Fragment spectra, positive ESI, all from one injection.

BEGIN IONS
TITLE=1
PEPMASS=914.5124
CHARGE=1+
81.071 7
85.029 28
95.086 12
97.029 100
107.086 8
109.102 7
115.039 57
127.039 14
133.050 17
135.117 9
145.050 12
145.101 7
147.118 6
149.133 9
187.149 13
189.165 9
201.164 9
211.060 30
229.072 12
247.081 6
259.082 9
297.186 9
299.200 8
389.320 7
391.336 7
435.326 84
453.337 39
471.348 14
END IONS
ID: Tentatively Albiziasaponin A, CC1(C)CC2C3=CCC4C5(C)CCC(OC6OC(COC7OCC(O)C(O)C7OC7OCC(O)C(O)C7O)C(O)C(O)C6O)C(C)(C)C5CCC4(C)C3(C)CC(O)C23CC1OC3=O or a related isomer (C46H72O17, [M+NH4]+). Class: Prenol lipids. Confidence 0.51. Observed at 4.2 min.
Chance of each structure for C46H72O17 [M+NH4]+: Albiziasaponin A, CC1(C)CC2C3=CCC4C5(C)CCC(OC6OC(COC7OCC(O)C(O)C7OC7OCC(O)C(O)C7O)C(O)C(O)C6O)C(C)(C)C5CCC4(C)C3(C)CC(O)C23CC1OC3=O 0.24; not listed 0.76
Peaks: 81.071 C6H9+; 85.029 C4H5O2+; 95.086 C7H11+; 97.029 C5H5O2+; 107.086 C8H11+; 109.102 C8H13+; 115.039 C5H7O3+; 127.039 C6H7O3+; 133.050 C5H9O4+; 135.117 C10H15+; 145.050 C6H9O4+; 145.101 C11H13+; 147.118 C11H15+; 149.133 C11H17+; 187.149 C14H19+; 189.165 C14H21+; 201.164 C15H21+; 211.060 C10H11O5+; 229.072 C10H13O6+; 259.082 C11H15O7+; 297.186 C20H25O2+; 453.337 C30H45O3+; 471.348 C30H47O4+

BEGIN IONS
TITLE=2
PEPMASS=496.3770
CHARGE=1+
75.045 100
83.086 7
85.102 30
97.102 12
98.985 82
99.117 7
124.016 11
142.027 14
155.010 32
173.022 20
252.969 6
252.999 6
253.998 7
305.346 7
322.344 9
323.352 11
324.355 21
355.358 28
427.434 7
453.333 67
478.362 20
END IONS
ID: Tentatively the lipid LPE O-20:0 (C25H54NO6P, [M+H]+). Confidence 0.56. Observed at 8.0 min.
Peaks: 75.045 C3H7O2+; 83.086 C6H11+; 85.102 C6H13+; 97.102 C7H13+; 98.985 H4O4P+; 99.117 C7H15+; 124.016 C2H7NO3P+; 142.027 C2H9NO4P+; 155.010 C3H8O5P+; 173.022 C3H10O6P+; 355.358 C23H47O2+

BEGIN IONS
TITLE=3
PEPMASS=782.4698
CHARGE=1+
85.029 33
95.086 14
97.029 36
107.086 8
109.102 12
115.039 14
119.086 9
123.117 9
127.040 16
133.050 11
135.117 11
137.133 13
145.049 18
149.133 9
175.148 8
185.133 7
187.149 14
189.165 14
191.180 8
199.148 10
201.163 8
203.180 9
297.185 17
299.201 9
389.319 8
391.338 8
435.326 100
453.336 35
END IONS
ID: Likely formula C41H64O13 ([M+NH4]+, ion C41H68NO13+). Confidence 0.99. Observed at 4.3 min.
Peaks: 85.029 C4H5O2+; 95.086 C7H11+; 97.029 C5H5O2+; 107.086 C8H11+; 109.102 C8H13+; 115.039 C5H7O3+; 119.086 C9H11+; 123.117 C9H15+; 127.040 C6H7O3+; 133.050 C5H9O4+; 135.117 C10H15+; 137.133 C10H17+; 145.049 C6H9O4+; 149.133 C11H17+; 175.148 C13H19+; 185.133 C14H17+; 187.149 C14H19+; 189.165 C14H21+; 191.180 C14H23+; 203.180 C15H23+; 299.201 C20H27O2+; 391.338 C29H43+

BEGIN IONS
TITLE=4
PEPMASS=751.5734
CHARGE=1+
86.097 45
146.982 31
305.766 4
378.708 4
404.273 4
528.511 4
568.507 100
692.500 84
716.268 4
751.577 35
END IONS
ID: Composition C41H81N2NaO6P+; not identified further. Observed at 8.5 min.

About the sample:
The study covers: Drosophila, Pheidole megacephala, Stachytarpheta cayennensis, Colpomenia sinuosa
Instrument: Q Exactive
Method: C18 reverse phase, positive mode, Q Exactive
Extract: methanol-water (4:1)
Latitude and longitude as deposited: 21.63 N, 158.05 E
Material: insect
Title: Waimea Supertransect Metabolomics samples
